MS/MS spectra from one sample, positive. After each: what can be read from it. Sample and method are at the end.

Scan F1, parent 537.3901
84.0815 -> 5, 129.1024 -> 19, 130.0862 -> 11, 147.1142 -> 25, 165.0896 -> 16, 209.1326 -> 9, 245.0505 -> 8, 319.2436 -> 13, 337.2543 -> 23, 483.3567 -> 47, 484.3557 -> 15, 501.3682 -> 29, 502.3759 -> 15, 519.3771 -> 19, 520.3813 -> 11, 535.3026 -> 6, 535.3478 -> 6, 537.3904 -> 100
Composition C30H53N2O6+; not identified further. This scan alone may not settle the call. Elutes at 264 s.

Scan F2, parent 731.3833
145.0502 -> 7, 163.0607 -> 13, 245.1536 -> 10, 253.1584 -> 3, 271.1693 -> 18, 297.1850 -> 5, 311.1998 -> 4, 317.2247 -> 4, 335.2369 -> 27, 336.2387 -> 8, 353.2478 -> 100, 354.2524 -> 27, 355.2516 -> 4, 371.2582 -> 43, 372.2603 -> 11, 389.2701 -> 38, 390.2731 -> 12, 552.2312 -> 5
Likely formula C36H58O15 ([M+H]+, ion C36H59O15+). Estimated probability 0.82. Elutes at 269 s.
Peak assignments: 389.2701 C24H37O4+ | 371.2582 C24H35O3+ | 353.2478 C24H33O2+ | 335.2369 C24H31O+ | 297.1850 C20H25O2+ | 271.1693 C18H23O2+ | 245.1536 C16H21O2+ | 163.0607 C6H11O5+ | 145.0502 C6H9O4+
Structure candidates for C36H58O15 [M+H]+, most likely first: CC(CCC(=O)O)C1CCC2C3C(O)CC4CC(OC5OC(CO)C(OC6OC(CO)C(O)C(O)C6O)C(O)C5O)CCC4(C)C3CC(=O)C12C (in silico) 7% | CC(CCC(=O)OC1OC(COC2OC(CO)C(O)C(O)C2O)C(O)C(O)C1O)C1CCC2C3C(=O)CC4CC(O)CCC4(C)C3CC(O)C12C (in silico) 4% | something else 89%

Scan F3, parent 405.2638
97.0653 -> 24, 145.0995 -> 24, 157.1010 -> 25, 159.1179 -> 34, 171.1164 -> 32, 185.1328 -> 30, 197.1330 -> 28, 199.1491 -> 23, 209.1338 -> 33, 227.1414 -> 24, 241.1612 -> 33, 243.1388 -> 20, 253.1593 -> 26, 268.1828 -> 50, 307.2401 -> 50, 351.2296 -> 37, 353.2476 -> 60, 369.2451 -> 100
Likely formula C24H36O5 ([M+H]+, ion C24H37O5+). Elutes at 270 s.

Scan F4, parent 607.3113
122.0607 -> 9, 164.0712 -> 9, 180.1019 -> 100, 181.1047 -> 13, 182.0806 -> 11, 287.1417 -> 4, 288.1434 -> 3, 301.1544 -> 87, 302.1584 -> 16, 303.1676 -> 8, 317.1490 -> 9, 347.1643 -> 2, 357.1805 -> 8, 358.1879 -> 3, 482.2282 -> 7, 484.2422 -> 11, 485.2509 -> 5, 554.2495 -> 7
Likely formula C33H42N4O7 ([M+H]+, ion C33H43N4O7+). This scan alone may not settle the call. Estimated probability 0.75. Elutes at 272 s.
Peak assignments: 482.2282 C26H32N3O6+ | 357.1805 C20H25N2O4+ | 317.1490 C17H21N2O4+ | 303.1676 C12H23N4O5+ | 301.1544 C17H21N2O3+ | 182.0806 C9H12NO3+ | 180.1019 C10H14NO2+ | 164.0712 C9H10NO2+ | 122.0607 C7H8NO+

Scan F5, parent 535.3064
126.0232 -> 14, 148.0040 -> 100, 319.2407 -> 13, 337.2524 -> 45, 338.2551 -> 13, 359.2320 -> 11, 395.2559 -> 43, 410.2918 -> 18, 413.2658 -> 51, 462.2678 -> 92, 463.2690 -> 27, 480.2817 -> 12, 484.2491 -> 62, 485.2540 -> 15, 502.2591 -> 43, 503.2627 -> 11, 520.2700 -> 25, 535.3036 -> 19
Ion formula probably C25H47N2O8S+. This scan alone may not settle the call. Estimated probability 0.72. Elutes at 272 s.
Peak assignments: 535.3036 C25H47N2O8S+ (precursor) | 502.2591 C25H42O8S+• | 484.2491 C25H40O7S+• | 413.2658 C21H37N2O6+ | 410.2918 C23H40NO5+ | 395.2559 C21H35N2O5+ | 319.2407 C16H35N2O2S+
Structure candidates for C25H46N2O8S [M+H]+, most likely first: C[N+](C)(C)CC(CC(=O)[O-])OC(=O)CCCCCCCC=CCCCCCC(=O)NCCS(=O)(=O)O (in silico) 14% | something else 86%

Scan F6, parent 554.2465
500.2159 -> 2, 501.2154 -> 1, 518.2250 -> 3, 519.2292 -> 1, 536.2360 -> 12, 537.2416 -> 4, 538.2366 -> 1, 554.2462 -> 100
Neutral losses: H2O to 536.2360, 2 H2O to 518.2250, 3 H2O to 500.2159. Formula: undetermined. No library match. Elutes at 274 s.

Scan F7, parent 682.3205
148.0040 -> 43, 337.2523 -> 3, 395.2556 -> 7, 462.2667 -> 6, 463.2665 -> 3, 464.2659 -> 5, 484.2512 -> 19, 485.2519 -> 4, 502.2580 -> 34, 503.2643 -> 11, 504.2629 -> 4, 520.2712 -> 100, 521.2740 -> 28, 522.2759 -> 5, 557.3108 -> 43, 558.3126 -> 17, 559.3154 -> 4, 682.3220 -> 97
Likely formula C32H53NO11S ([M+Na]+, ion C32H53NNaO11S+). Estimated probability 0.89. Elutes at 277 s.
Peak assignments: 682.3220 C32H53NNaO11S+ (precursor) | 520.2712 C26H43NNaO6S+ | 395.2556 C24H36NaO3+
Structure candidates for C32H53NO11S [M+Na]+, most likely first: CC(CCC(=O)NCCS(=O)(=O)O)C1CCC2C3C(=O)CC4CC(OC5OC(CO)C(O)C(O)C5O)CCC4(C)C3CCC12C (in silico) 14% | CC(CCC(=O)NCCS(=O)(=O)O)C1CCC2C3C(OC4OC(CO)C(O)C(O)C4O)CC4CC(=O)CCC4(C)C3CCC12C (in silico) 4% | something else 82%

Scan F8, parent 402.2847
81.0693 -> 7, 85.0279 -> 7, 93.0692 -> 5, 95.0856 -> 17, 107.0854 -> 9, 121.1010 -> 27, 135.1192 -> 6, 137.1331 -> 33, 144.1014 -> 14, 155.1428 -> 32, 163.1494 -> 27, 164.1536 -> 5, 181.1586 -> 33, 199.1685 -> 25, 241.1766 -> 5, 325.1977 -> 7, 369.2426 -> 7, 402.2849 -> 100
Likely formula C21H39NO6 ([M+H]+, ion C21H40NO6+). Estimated probability 0.88. Elutes at 279 s.
Peak assignments: 402.2849 C21H40NO6+ (precursor) | 181.1586 C12H21O+ | 155.1428 C10H19O+ | 144.1014 C7H14NO2+ | 137.1331 C10H17+ | 121.1010 C9H13+ | 107.0854 C8H11+ | 95.0856 C7H11+ | 93.0692 C7H9+ | 85.0279 C4H5O2+ | 81.0693 C6H9+

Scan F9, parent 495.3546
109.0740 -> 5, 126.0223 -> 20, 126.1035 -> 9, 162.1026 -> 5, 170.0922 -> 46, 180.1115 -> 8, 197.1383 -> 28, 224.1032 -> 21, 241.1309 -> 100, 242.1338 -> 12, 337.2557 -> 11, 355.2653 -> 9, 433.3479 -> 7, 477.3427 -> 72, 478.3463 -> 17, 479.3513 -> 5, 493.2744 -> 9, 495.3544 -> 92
Likely formula C26H46N4O5 ([M+H]+, ion C26H47N4O5+). Estimated probability 0.74. Elutes at 292 s.
Peak assignments: 495.3544 C26H47N4O5+ (precursor) | 477.3427 C26H45N4O4+ (H2O lost) | 241.1309 C12H19NO4+• | 224.1032 C10H14N3O3+ | 170.0922 C7H12N3O2+ | 162.1026 C9H12N3+ | 126.1035 C6H12N3+
Structure candidates for C26H46N4O5 [M+H]+, most likely first: Cn1cncc1CC(NC(=O)CCNC(=O)CCCCCCCCCCCCCCCO)C(=O)O (in silico) 10% | CCCCCCCCCCCCCC(O)CC(=O)NCCC(=O)NC(Cc1cncn1C)C(=O)O (in silico) 8% | something else 82%

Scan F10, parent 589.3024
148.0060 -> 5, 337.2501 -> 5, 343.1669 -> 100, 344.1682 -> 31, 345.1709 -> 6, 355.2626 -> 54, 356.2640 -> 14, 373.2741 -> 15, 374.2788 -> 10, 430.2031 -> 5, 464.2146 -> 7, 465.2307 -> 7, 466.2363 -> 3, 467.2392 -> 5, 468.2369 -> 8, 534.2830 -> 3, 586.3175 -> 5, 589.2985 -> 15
Tentatively C=CC1=C(C)C(CC2=NC(=Cc3[nH]c(CC4NC(=O)C(C)=C4CC)c(C)c3CCC(=O)O)C(CCC(=O)O)=C2C)NC1=O (C33H40N4O6, [M+H]+). Estimated probability 0.58. Elutes at 292 s.
Peak assignments: 589.2985 C33H41N4O6+ (precursor) | 430.2031 C27H28NO4+ | 355.2626 C24H35O2+ | 343.1669 C19H23N2O4+ | 337.2501 C19H33N2O3+
Structure candidates for C33H40N4O6 [M+H]+, most likely first: C=CC1=C(C)C(CC2=NC(=Cc3[nH]c(CC4NC(=O)C(C)=C4CC)c(C)c3CCC(=O)O)C(CCC(=O)O)=C2C)NC1=O 58% | something else 42%

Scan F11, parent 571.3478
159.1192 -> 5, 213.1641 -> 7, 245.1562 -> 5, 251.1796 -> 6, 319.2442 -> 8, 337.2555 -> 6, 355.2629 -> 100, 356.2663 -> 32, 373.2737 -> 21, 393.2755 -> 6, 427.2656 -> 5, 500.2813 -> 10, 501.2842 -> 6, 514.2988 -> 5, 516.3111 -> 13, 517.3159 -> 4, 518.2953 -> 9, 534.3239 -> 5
Likely formula C30H50O10 ([M+H]+, ion C30H51O10+). Some main peaks are unassigned, so the spectrum may be mixed. Elutes at 293 s.

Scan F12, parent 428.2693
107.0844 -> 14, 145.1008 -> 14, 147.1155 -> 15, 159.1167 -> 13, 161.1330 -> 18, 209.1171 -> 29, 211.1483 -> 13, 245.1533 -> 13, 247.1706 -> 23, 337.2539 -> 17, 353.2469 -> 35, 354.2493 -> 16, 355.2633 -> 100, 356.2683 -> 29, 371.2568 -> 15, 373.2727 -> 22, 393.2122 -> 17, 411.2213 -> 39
By mass alone: 161.1330 C12H17+, 159.1167 C12H15+, 145.1008 C11H13+. Formula: undetermined. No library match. Elutes at 295 s.

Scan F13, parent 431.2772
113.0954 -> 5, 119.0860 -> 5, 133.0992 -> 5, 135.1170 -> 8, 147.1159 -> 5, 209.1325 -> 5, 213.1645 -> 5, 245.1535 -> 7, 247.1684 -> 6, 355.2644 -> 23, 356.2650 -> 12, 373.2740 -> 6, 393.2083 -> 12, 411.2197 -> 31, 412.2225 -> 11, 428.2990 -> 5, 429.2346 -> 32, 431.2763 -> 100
Composition C24H40NaO5+; not identified further. Elutes at 295 s.

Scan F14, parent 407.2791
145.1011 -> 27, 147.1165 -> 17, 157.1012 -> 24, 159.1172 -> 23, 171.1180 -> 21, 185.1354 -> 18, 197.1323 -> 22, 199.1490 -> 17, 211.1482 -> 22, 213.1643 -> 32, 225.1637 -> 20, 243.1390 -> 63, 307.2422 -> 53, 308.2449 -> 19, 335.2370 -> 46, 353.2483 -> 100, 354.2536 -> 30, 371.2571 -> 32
[M+H]+ of C24H38O5, probably 3-alpha-7-beta-12-keto, CC(CCC(=O)O)C1CCC2C3C(O)CC4CC(O)CCC4(C)C3CC(=O)C12C. Estimated probability 0.80. Elutes at 301 s.
Peak assignments: 371.2571 C24H35O3+ (2 H2O lost) | 353.2483 C24H33O2+ (3 H2O lost) | 335.2370 C24H31O+ (H8O4 lost) | 307.2422 C23H31+ | 213.1643 C16H21+ | 211.1482 C16H19+ | 199.1490 C15H19+ | 197.1323 C15H17+ | 171.1180 C13H15+ | 159.1172 C12H15+ | 157.1012 C12H13+ | 147.1165 C11H15+ | 145.1011 C11H13+
Structure candidates for C24H38O5 [M+H]+, most likely first: 3-alpha-7-beta-12-keto, CC(CCC(=O)O)C1CCC2C3C(O)CC4CC(O)CCC4(C)C3CC(=O)C12C 80% | CC(CCC(=O)O)C1CC(=O)C2C3CCC4CC(O)CCC4(C)C3CC(O)C12C 3% | something else 17%

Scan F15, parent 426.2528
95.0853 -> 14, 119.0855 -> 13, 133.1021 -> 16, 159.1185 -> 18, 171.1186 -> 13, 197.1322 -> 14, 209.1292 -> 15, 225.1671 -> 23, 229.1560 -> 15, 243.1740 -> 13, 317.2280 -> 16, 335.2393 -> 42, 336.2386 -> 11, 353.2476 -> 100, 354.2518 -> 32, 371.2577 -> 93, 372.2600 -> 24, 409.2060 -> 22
By mass alone: 119.0855 C9H11+, 95.0853 C7H11+. Formula: undetermined. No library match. Elutes at 302 s.

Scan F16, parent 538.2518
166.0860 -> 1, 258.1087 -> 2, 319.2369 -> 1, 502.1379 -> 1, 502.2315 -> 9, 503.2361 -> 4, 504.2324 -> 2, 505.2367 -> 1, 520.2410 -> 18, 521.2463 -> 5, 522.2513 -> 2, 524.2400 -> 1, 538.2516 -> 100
Ion formula probably C30H34F2N3O4+. This scan alone may not settle the call. Estimated probability 0.86. Elutes at 306 s.
Peak assignments: 538.2516 C30H34F2N3O4+ (precursor) | 520.2410 C30H32F2N3O3+ (H2O lost) | 502.2315 C30H30F2N3O2+ (2 H2O lost) | 258.1087 C16H14F2N+
Structure candidates for C30H33F2N3O4 [M+H]+, most likely first: CC(C)(O)c1ccc(CN2CCC(c3ccc4ncc(C5CCC(=O)NC5=O)cc4c3F)C(C)(O)C2)cc1F 26% | Cc1cccc(C(F)F)c1Oc1ccc(C(C)(C)O)cc1-c1cn(C)c(=O)c2[nH]c(C(=O)NC(C)(C)C)cc12 6% | Cc1cc(F)cc(C)c1Oc1ccc(C(C)(O)CF)cc1-c1cn(C)c(=O)c2[nH]c(C(=O)NC(C)(C)C)cc12 3% | something else 65%

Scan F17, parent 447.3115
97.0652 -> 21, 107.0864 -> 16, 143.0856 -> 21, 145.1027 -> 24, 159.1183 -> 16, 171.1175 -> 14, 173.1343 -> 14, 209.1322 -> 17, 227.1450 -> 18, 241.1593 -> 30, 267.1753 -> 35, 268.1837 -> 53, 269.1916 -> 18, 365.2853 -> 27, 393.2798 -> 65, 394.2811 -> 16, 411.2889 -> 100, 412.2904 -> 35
Tentatively 7alpha,12alpha-dihydroxy-3-oxocholest-4-en-27-oic acid, CC(CCCC(C)C1CCC2C3C(O)CC4=CC(=O)CCC4(C)C3CC(O)C12C)C(=O)O (C27H42O5, [M+H]+). Estimated probability 0.69. Elutes at 309 s.
Peak assignments: 411.2889 C27H39O3+ (2 H2O lost) | 393.2798 C27H37O2+ (3 H2O lost) | 365.2853 C26H37O+ (CH6O4 lost) | 241.1593 C17H21O+ | 209.1322 C16H17+ | 171.1175 C13H15+ | 143.0856 C11H11+ | 107.0864 C8H11+ | 97.0652 C6H9O+
Structure candidates for C27H42O5 [M+H]+, most likely first: 7alpha,12alpha-dihydroxy-3-oxocholest-4-en-27-oic acid, CC(CCCC(C)C1CCC2C3C(O)CC4=CC(=O)CCC4(C)C3CC(O)C12C)C(=O)O 69% | CC(CCC(=O)C(C)(C)O)C1CCC2C3C(O)CC4=CC(=O)CCC4(C)C3CC(O)C12C 5% | something else 26%

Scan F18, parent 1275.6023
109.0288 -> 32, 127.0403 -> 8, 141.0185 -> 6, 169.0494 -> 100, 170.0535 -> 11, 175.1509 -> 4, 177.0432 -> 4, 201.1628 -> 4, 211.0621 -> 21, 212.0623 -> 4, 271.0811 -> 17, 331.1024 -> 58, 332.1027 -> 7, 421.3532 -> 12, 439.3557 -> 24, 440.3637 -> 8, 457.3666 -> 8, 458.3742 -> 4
Likely Soyasaponin Af, CC(=O)OCC1OC(OC2C(O)COC(OC3C(O)C(C)(C)CC4C5=CCC6C7(C)CCC(OC8OC(C(=O)O)C(O)C(O)C8OC8OC(CO)C(O)C(O)C8O)C(C)(CO)C7CCC6(C)C5(C)CCC43C)C2O)C(OC(C)=O)C(OC(C)=O)C1OC(C)=O or a close isomer (C61H94O28, [M+H]+). Estimated probability 0.77. Elutes at 310 s.
Peak assignments: 457.3666 C30H49O3+ | 421.3532 C23H49O6+ | 331.1024 C14H19O9+ | 271.0811 C12H15O7+ | 169.0494 C8H9O4+ | 141.0185 C6H5O4+ | 109.0288 C6H5O2+
Structure candidates for C61H94O28 [M+H]+, most likely first: Soyasaponin Af, CC(=O)OCC1OC(OC2C(O)COC(OC3C(O)C(C)(C)CC4C5=CCC6C7(C)CCC(OC8OC(C(=O)O)C(O)C(O)C8OC8OC(CO)C(O)C(O)C8O)C(C)(CO)C7CCC6(C)C5(C)CCC43C)C2O)C(OC(C)=O)C(OC(C)=O)C1OC(C)=O 77% | something else 23%

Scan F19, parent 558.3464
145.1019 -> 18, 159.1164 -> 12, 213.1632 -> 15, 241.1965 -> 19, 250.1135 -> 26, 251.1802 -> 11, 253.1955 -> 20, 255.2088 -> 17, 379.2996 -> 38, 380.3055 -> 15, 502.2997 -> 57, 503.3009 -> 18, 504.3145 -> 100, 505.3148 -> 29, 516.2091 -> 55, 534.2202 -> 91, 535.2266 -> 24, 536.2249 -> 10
Likely formula C29H51NO7S ([M+H]+, ion C29H52NO7S+). Elutes at 311 s.

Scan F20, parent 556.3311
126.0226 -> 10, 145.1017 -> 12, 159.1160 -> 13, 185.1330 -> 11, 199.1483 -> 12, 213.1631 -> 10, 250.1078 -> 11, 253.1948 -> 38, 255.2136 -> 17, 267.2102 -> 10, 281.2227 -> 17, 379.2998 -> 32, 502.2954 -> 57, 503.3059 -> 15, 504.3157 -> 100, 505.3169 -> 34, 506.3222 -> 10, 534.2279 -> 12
Composition C29H50NO7S+; not identified further. Estimated probability 0.95. Elutes at 313 s.
Peak assignments: 503.3059 C26H47O7S+ (C3H3N lost) | 502.2954 C26H46O7S+• | 379.2998 C27H39O+ | 267.2102 C20H27+ | 255.2136 C16H31S+ | 253.1948 C19H25+ | 250.1078 C13H16NO4+ | 213.1631 C16H21+ | 199.1483 C15H19+ | 185.1330 C14H17+ | 145.1017 C11H13+ | 126.0226 C2H8NO3S+

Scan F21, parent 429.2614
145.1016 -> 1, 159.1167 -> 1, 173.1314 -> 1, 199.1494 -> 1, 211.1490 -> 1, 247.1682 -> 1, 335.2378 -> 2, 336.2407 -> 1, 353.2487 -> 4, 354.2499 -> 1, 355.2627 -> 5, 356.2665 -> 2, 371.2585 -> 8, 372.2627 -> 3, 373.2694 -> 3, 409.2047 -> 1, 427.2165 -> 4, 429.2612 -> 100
Tentatively 7-Ketodeoxycholic acid, CC(CCC(=O)O)C1CCC2C3C(=O)CC4CC(O)CCC4(C)C3CC(O)C12C (C24H38O5, [M+Na]+). Class: Steroids and steroid derivatives. Estimated probability 0.51. Elutes at 316 s.
Peak assignments: 429.2612 C24H38NaO5+ (precursor) | 371.2585 C24H35O3+ (H3NaO2 lost) | 355.2627 C24H35O2+ (H3NaO3 lost) | 353.2487 C24H33O2+ (H5NaO3 lost) | 335.2378 C24H31O+ (H7NaO4 lost) | 247.1682 C14H24NaO2+ | 211.1490 C16H19+ | 199.1494 C15H19+ | 159.1167 C12H15+ | 145.1016 C11H13+
Structure candidates for C24H38O5 [M+Na]+, most likely first: 7-Ketodeoxycholic acid, CC(CCC(=O)O)C1CCC2C3C(=O)CC4CC(O)CCC4(C)C3CC(O)C12C 51% | CC(CCC(=O)O)C1CCC2C3C(=O)C(O)C4CC(O)CCC4(C)C3CCC12C 7% | CC(CCC(=O)O)C1CCC2C3C(=O)CC4CC(O)CCC4(C)C3C(O)CC12C 6% | something else 36%

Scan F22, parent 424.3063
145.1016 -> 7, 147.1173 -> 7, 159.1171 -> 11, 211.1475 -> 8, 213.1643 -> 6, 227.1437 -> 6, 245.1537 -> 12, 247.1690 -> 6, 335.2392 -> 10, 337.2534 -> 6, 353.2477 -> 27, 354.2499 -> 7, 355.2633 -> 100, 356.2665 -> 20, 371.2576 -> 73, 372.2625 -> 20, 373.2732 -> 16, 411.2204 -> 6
Ion formula probably C24H42NO5+. Elutes at 317 s.

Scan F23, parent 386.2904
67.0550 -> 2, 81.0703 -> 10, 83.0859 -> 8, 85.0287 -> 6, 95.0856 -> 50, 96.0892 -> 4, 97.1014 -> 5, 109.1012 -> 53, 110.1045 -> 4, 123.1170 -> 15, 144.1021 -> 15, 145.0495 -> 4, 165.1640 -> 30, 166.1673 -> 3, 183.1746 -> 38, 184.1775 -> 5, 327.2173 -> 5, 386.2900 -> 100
Likely formula C21H39NO5 ([M+H]+, ion C21H40NO5+). Estimated probability 0.85. Elutes at 322 s.
Peak assignments: 386.2900 C21H40NO5+ (precursor) | 327.2173 C18H31O5+ (C3H9N lost) | 183.1746 C12H23O+ | 165.1640 C12H21+ | 145.0495 C6H9O4+ | 144.1021 C7H14NO2+ | 123.1170 C9H15+ | 109.1012 C8H13+ | 97.1014 C7H13+ | 95.0856 C7H11+ | 85.0287 C4H5O2+ | 83.0859 C6H11+ | 81.0703 C6H9+ | 67.0550 C5H7+

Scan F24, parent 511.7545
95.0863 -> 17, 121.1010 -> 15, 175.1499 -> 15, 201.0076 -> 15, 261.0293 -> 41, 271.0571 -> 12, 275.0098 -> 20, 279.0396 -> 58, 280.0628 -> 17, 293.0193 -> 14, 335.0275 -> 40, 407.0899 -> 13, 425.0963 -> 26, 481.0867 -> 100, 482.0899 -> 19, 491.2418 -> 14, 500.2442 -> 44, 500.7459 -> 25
By mass alone: 121.1010 C9H13+, 95.0863 C7H11+. Formula: undetermined. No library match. Elutes at 324 s.

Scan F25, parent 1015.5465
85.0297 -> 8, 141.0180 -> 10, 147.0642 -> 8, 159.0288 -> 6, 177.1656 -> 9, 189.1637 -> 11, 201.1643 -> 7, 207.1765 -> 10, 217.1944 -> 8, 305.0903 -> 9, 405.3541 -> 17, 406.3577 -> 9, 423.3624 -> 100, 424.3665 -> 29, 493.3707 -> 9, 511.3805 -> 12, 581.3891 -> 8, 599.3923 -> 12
Likely formula C51H82O20 ([M+H]+, ion C51H83O20+). Estimated probability 0.87. Elutes at 327 s.
Peak assignments: 581.3891 C29H57O11+ | 511.3805 C33H51O4+ | 423.3624 C30H47O+ | 217.1944 C16H25+ | 201.1643 C15H21+ | 189.1637 C14H21+ | 159.0288 C6H7O5+ | 141.0180 C6H5O4+

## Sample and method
Species: Acinonyx jubatus
Mass spectrometer: maXis
Study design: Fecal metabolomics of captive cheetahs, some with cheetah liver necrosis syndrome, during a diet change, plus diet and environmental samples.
Material: feces
Treatment: Special Beef diet
Health: healthy
Dataset: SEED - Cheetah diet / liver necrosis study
Tags: cheetah, liver, diet, food, fecal
Repository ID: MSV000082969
